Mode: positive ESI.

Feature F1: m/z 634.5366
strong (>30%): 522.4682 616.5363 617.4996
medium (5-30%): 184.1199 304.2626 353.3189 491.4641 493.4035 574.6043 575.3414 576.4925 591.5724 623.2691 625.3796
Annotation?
Ion formula probably C39H72NO5+. RT 1578 s.

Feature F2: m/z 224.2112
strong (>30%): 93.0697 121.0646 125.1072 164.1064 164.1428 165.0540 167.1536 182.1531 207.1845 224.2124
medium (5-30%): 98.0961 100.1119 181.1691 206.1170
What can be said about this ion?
Ion formula probably C13H26N3+. This spectrum alone may not be enough to confirm it. RT 1644 s.
Assigned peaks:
93.0697 C7H9+ (loss of C6H17N3)
98.0961 C6H12N+ (loss of C7H14N2)
100.1119 C6H14N+ (loss of C7H12N2)
125.1072 C7H13N2+ (loss of C6H13N)
164.1428 C11H18N+ (loss of C2H8N2)
167.1536 C10H19N2+ (loss of C3H7N)
181.1691 C11H21N2+ (loss of C2H5N)
207.1845 C13H23N2+ (loss of NH3)
224.2124 C13H26N3+ (precursor)

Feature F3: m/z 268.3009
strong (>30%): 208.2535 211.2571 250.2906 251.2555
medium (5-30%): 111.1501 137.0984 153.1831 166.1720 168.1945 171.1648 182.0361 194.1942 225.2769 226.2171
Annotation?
Mass differences fit H2O to 250.2906. No confident formula. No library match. RT 1655 s.

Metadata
Organism or sample type: Homo sapiens
Acquired on: LTQ Orbitrap Velos
Study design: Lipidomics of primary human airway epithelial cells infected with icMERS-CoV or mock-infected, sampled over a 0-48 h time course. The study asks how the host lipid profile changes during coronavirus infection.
Material: primary human airway epithelial cells
Time: 24 h
Treatment: icMERS-CoV infection
Method: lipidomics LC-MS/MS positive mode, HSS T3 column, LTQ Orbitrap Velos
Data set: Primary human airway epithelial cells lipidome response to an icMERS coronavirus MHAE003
